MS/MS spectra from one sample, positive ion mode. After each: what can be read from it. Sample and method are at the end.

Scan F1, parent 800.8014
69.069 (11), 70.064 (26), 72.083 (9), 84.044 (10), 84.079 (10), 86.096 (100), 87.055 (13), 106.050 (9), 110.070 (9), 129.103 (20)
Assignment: Fragments with one fitting formula: 106.050 C3H8NO3+, 86.096 C5H12N+. Often a marker: 86.096 (leucine or isoleucine immonium); isomers are possible. It comes off at 691 s.

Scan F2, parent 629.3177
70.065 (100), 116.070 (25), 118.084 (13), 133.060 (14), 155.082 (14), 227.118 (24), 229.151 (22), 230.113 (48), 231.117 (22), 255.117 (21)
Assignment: Fragments with one fitting formula: 155.082 C7H11N2O2+, 70.065 C4H8N+. Often a marker: 70.065 (proline immonium); isomers are possible. It comes off at 691 s.

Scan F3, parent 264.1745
91.054 (90, C7H7+ loss of C12H15N), 105.070 (100, C8H9+ loss of C11H13N), 115.055 (41, C9H7+ loss of C10H15N), 117.070 (76, C9H9+ loss of C10H13N), 178.079 (25, C14H10+•), 191.086 (64, C15H11+ loss of C4H11N), 203.085 (23), 233.133 (86, C18H17+ loss of CH5N), 246.091 (24), 264.174 (44, C19H22N+ precursor)
Assignment: Tentatively Nortriptyline, CNCCC=C1c2ccccc2CCc2ccccc21 or a related isomer (C19H21N, [M+H]+). Likely class: Dibenzocycloheptenes. Estimated probability 0.60. It comes off at 691 s.
Candidates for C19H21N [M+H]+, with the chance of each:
  Nortriptyline, CNCCC=C1c2ccccc2CCc2ccccc21: 0.43
  not listed: 0.57

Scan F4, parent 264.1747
70.064 (26, C4H8N+ loss of C15H14), 91.054 (93, C7H7+ benzyl/tropylium), 105.070 (95, C8H9+ loss of C11H13N), 115.054 (21, C9H7+ loss of C10H15N), 117.070 (82, C9H9+ loss of C10H13N), 155.085 (34, C12H11+ loss of C7H11N), 178.077 (22, C14H10+•), 191.086 (60, C15H11+ loss of C4H11N), 233.133 (100, C18H17+ loss of CH5N), 264.175 (35, C19H22N+ precursor)
Assignment: Likely Nortriptyline, CNCCC=C1c2ccccc2CCc2ccccc21 (C19H21N, [M+H]+). Likely class: Dibenzocycloheptenes. Estimated probability 0.72. It comes off at 692 s.
Candidates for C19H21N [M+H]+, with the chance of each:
  Nortriptyline, CNCCC=C1c2ccccc2CCc2ccccc21: 0.72
  not listed: 0.28

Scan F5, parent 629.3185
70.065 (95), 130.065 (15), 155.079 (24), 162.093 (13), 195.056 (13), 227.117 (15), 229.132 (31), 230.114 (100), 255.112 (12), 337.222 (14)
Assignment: Fragments with one fitting formula: 130.065 C9H8N+, 70.065 C4H8N+. Often a marker: 70.065 (proline immonium); isomers are possible. It comes off at 692 s.

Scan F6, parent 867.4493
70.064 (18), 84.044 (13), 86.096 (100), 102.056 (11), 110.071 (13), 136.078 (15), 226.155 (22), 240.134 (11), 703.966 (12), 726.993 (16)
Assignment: Fragments with one fitting formula: 110.071 C5H8N3+. It comes off at 693 s.

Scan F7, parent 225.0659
125.038 (12), 130.041 (29, C9H6O+•), 152.049 (11, C11H6N+ loss of C2H3NO2), 153.046 (15), 154.039 (11), 178.053 (11), 179.061 (74, C12H7N2+ loss of CH2O2), 180.062 (10), 207.055 (100, C13H7N2O+ loss of H2O), 208.060 (26)
Assignment: Likely phenazine-1-carboxylic acid, O=C(O)c1cccc2nc3ccccc3nc12 (C13H8N2O2, [M+H]+). Likely class: Diazanaphthalenes. Estimated probability 0.90. It comes off at 693 s.
Candidates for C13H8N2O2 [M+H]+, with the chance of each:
  phenazine-1-carboxylic acid, O=C(O)c1cccc2nc3ccccc3nc12: 0.90
  not listed: 0.10

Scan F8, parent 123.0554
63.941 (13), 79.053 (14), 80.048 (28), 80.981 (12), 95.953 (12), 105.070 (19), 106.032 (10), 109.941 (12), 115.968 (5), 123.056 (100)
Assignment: Tentative composition C6H7N2O+. It comes off at 693 s.

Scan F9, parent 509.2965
70.065 (100, C4H8N+), 86.096 (12, C5H12N+), 97.027 (5), 111.079 (5), 116.073 (23), 236.877 (7), 269.181 (6), 281.150 (22, C14H21N2O4+), 387.804 (6), 396.156 (5)
Assignment: C25H41N4O7+; most likely C25H40N4O7 as [M+H]+. No structure assigned. A better scan would help confirm this. Estimated probability 0.87. It comes off at 693 s.

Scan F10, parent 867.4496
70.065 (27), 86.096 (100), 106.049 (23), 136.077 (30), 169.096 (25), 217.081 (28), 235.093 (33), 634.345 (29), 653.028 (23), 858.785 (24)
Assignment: Fragments with one fitting formula: 86.096 C5H12N+, 70.065 C4H8N+. Often a marker: 86.096 (leucine or isoleucine immonium), 70.065 (proline immonium); isomers are possible. It comes off at 694 s.

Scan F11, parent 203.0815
56.964 (7), 77.038 (9, C6H5+ phenyl), 84.960 (5), 103.054 (6, C8H7+ loss of C3H4N2O2), 130.066 (8, C9H8N+ loss of C2H3NO2), 131.058 (4), 162.974 (5), 185.071 (100, C11H9N2O+ loss of H2O), 186.075 (15), 203.081 (43, C11H11N2O2+ precursor)
Assignment: Likely Vasicinone, O=c1c2ccccc2nc2n1CCC2O (C11H10N2O2, [M+H]+). Likely class: Diazanaphthalenes. A better scan would help confirm this. Estimated probability 0.83. It comes off at 694 s.
Candidates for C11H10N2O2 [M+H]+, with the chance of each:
  Vasicinone, O=c1c2ccccc2nc2n1CCC2O: 0.83
  not listed: 0.17

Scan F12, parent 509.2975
69.052 (9), 70.065 (100, C4H8N+), 71.070 (7), 72.082 (9), 105.037 (8), 110.059 (7), 116.070 (16, C5H10NO2+), 129.103 (7, C6H13N2O+), 235.098 (7), 281.151 (34)
Assignment: C25H41N4O7+; most likely C25H40N4O7 as [M+H]+. No structure assigned. A better scan would help confirm this. Estimated probability 0.86. It comes off at 694 s.

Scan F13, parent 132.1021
65.038 (6, C5H5+ loss of CH9NO2), 67.053 (5), 69.070 (7, C5H9+ loss of CH5NO2), 72.937 (6), 80.993 (6), 86.096 (100, C5H12N+ loss of CH2O2), 87.100 (8), 90.989 (10), 106.068 (10), 118.989 (8)
Assignment: Tentatively Leucine, CC(C)CC(N)C(=O)O or a related isomer (C6H13NO2, [M+H]+). Likely class: Carboxylic acids and derivatives. A better scan would help confirm this. Estimated probability 0.58. It comes off at 695 s.
Candidates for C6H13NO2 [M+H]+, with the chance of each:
  Leucine, CC(C)CC(N)C(=O)O: 0.58
  Isoleucine, CCC(C)C(N)C(=O)O: 0.11
  not listed: 0.31

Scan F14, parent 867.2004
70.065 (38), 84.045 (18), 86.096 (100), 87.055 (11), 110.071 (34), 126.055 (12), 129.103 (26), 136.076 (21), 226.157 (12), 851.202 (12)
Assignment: Fragments with one fitting formula: 126.055 C6H8NO2+, 110.071 C5H8N3+, 87.055 C3H7N2O+, 86.096 C5H12N+, 84.045 C4H6NO+, 70.065 C4H8N+. Often a marker: 110.071 (histidine immonium), 86.096 (leucine or isoleucine immonium), 84.045 (glutamate or glutamine fragment); isomers are possible. It comes off at 695 s.

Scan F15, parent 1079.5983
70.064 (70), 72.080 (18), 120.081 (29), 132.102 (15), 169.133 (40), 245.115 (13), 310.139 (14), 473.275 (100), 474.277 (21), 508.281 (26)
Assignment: Fragments with one fitting formula: 132.102 C6H14NO2+, 120.081 C8H10N+, 72.080 C4H10N+. Often a marker: 120.081 (phenylalanine immonium); isomers are possible. It comes off at 696 s.

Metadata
Organism or sample type: Pseudomonas aeruginosa
Instrument: timsTOF Pro
Sample metadata: material: bacterial cell pellet; time: grown to OD600 about 2; method: reversed-phase C18 LC-MS, ESI positive, timsTOF Pro; extract: methanol; medium: LB medium; strain: isolate Psae1837
Study: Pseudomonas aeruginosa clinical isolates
